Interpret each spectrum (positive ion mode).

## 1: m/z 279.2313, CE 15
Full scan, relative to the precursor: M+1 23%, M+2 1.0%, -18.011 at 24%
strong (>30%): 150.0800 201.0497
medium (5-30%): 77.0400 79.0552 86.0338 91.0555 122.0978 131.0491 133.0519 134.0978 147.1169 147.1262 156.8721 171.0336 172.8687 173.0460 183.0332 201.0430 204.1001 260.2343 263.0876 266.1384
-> By mass alone: 147.1169 C11H15+, 79.0552 C6H7+. Formula: undetermined. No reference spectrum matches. Retention time: 8.8 min.

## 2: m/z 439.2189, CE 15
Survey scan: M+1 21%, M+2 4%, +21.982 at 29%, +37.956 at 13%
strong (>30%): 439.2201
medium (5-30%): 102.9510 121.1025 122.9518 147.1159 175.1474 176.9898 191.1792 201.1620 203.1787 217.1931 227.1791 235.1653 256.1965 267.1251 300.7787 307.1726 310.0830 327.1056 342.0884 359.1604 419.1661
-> By mass alone: 121.1025 C9H13+. Formula: undetermined. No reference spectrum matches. Retention time: 8.6 min.

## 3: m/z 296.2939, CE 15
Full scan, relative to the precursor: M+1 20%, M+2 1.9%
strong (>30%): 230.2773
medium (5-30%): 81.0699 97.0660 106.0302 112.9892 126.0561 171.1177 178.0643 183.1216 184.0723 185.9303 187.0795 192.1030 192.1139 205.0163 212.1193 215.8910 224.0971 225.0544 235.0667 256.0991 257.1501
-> By mass alone: 97.0660 C6H9O+, 81.0699 C6H9+. Formula: undetermined. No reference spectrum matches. Retention time: 8.5 min.

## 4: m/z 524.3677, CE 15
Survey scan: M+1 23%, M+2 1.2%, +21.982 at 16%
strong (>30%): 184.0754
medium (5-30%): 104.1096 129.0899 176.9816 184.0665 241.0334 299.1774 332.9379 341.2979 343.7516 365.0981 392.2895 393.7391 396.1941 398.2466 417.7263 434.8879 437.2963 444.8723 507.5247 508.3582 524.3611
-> Ion formula C26H55NO7P+; adduct and structure open. This scan alone may not settle the call. Retention time: 9.1 min.

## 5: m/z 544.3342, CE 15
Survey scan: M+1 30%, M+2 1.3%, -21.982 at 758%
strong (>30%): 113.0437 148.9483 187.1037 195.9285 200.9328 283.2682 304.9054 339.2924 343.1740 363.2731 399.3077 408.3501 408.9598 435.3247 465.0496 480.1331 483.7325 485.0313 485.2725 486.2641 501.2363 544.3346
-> Ion formula C26H52NNaO7P+; adduct and structure open. This scan alone may not settle the call. Much of the strong signal is not assigned to this ion. Retention time: 8.8 min.

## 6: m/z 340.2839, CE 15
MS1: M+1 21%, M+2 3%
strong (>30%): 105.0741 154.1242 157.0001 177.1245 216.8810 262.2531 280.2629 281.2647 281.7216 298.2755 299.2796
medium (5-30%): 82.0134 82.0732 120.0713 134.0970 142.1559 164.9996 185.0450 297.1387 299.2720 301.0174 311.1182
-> Ion formula C20H38NO3+; adduct and structure open. This scan alone may not settle the call. Much of the strong signal is not assigned to this ion. Retention time: 9.1 min.

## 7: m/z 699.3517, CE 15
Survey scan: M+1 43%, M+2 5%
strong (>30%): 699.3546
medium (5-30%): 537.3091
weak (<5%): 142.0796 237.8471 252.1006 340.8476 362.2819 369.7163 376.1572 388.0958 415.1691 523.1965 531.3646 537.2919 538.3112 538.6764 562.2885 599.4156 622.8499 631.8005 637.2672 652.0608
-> Formula: undetermined. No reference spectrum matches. Retention time: 8.1 min.

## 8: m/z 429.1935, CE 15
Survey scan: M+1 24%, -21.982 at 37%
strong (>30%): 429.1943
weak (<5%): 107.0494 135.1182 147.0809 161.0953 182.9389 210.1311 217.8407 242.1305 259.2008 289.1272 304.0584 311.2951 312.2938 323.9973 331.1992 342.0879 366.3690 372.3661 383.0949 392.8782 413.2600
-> Tentative composition C26H31NaO2P+. This ion alone may not settle the call. Retention time: 9.4 min.

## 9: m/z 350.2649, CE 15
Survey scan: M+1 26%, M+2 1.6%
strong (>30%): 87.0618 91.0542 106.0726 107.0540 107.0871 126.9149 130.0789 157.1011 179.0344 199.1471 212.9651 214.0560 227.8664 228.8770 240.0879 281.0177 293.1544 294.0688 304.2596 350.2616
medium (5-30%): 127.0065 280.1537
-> Precursor loses CH2O2 to 304.2596. By mass alone: 107.0871 C8H11+. Formula: undetermined. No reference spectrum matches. Retention time: 9.0 min.

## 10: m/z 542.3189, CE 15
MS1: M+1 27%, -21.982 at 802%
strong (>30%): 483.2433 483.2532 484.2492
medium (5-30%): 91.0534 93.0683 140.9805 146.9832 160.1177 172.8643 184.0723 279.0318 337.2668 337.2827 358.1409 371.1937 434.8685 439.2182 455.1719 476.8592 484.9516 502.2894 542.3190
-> Tentative composition C26H50NNaO7P+. This scan alone may not settle the call. Much of the strong signal is not assigned to this ion. Retention time: 8.5 min.

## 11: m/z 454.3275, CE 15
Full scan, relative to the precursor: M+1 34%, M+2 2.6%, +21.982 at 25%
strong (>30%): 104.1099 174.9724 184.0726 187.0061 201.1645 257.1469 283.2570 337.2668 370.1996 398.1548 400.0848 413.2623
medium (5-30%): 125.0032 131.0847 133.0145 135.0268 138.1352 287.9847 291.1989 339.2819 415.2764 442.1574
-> Ion formula C22H49NO6P+; adduct and structure open. This scan alone may not settle the call. Much of the strong signal is not assigned to this ion. Retention time: 8.3 min.

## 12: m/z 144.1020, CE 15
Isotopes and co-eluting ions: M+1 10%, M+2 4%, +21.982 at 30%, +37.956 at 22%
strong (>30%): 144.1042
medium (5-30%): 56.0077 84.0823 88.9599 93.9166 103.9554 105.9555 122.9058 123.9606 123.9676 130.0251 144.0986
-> Tentative composition C7H14NO2+. Retention time: 10.2 min.

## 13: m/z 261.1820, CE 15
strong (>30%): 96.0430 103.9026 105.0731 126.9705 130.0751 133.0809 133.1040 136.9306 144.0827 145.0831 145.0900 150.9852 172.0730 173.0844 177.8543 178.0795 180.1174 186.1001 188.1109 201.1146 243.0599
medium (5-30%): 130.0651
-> Formula: undetermined. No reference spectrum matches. The spectrum may be mixed. Retention time: 8.1 min.

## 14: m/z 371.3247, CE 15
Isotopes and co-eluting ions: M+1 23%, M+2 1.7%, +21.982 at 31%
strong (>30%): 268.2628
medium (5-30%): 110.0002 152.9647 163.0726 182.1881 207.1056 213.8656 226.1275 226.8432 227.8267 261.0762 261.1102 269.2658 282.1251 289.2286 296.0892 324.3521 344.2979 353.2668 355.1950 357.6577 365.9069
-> Ion formula C21H43N2O3+; adduct and structure open. This scan alone may not settle the call. Retention time: 8.0 min.
Annotated peaks: 268.2628 C17H34NO+ (loss of C4H9NO2)

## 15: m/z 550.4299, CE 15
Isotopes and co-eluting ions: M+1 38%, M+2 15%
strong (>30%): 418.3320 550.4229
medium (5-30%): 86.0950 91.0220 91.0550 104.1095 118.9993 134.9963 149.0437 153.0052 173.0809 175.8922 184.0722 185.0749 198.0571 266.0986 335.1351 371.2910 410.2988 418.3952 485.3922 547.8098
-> By mass alone: 91.0550 C7H7+, 86.0950 C5H12N+. Formula: undetermined. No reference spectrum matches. Retention time: 8.9 min.

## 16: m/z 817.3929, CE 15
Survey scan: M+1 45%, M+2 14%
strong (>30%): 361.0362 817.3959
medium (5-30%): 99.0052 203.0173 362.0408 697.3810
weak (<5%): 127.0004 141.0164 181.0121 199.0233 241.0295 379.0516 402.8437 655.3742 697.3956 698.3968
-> [M+Na]+ of C41H62O15; a weak lead is Betavulgaroside IV, CC1(C)CCC2(C(=O)O)CCC3(C)C(=CCC4C5(C)CCC(OC6OC(C(=O)O)C(O)C(OC(OCC(=O)O)C(O)C(=O)O)C6O)C(C)(C)C5CCC43C)C2C1 or something close to it. Retention time: 8.1 min.
Annotated peaks: 99.0052 C2H4NaO3+; 127.0004 C3H4NaO4+; 141.0164 C4H6NaO4+; 817.3959 C41H62NaO15+ precursor
Candidates for C41H62O15 [M+Na]+, with the chance of each: 0.40 Betavulgaroside IV, CC1(C)CCC2(C(=O)O)CCC3(C)C(=CCC4C5(C)CCC(OC6OC(C(=O)O)C(O)C(OC(OCC(=O)O)C(O)C(=O)O)C6O)C(C)(C)C5CCC43C)C2C1; 0.60 not listed

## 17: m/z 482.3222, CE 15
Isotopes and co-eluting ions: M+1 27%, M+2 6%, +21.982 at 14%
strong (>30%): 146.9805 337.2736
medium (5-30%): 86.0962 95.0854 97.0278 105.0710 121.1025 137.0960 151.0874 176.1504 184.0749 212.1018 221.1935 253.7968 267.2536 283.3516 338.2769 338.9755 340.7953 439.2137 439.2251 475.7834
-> By mass alone: 121.1025 C9H13+, 105.0710 C8H9+, 86.0962 C5H12N+. Formula: undetermined. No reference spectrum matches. Retention time: 8.4 min.

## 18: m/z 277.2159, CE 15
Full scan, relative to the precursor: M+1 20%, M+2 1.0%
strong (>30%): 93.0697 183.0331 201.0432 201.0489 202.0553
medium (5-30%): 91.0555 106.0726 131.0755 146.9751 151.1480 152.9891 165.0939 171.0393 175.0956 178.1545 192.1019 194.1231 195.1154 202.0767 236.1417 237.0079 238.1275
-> Tentative composition C18H29O2+. This scan alone may not settle the call. Much of the strong signal is not assigned to this ion. Retention time: 8.2 min.

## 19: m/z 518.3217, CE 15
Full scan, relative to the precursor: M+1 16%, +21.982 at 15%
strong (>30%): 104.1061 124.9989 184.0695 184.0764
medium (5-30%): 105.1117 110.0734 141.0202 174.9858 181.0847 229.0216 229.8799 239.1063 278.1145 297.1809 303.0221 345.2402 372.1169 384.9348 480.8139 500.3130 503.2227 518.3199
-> Ion formula C26H49NO7P+; adduct and structure open. This scan alone may not settle the call. Retention time: 8.2 min.

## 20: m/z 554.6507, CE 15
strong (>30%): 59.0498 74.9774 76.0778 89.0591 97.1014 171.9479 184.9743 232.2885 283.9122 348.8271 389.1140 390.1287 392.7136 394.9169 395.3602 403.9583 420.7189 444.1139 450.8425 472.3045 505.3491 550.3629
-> By mass alone: 97.1014 C7H13+, 89.0591 C4H9O2+, 59.0498 C3H7O+. Formula: undetermined. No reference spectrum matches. The spectrum may be mixed. Retention time: 9.9 min.

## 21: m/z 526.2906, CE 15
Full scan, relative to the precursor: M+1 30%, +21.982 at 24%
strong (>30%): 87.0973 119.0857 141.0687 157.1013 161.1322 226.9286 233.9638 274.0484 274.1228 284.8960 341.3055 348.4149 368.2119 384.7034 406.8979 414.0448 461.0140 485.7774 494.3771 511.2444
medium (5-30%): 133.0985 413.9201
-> Ion formula C27H45NO7P+; adduct and structure open. This scan alone may not settle the call. Much of the strong signal is not assigned to this ion. Retention time: 8.3 min.

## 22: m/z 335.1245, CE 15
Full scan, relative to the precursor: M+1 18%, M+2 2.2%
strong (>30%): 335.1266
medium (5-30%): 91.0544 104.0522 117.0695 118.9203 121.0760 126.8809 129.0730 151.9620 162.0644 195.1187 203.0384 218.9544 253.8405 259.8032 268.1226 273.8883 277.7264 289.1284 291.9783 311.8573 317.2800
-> By mass alone: 91.0544 C7H7+. Formula: undetermined. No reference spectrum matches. Retention time: 8.7 min.

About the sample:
Acquired on: Waters SYNAPT G2-S
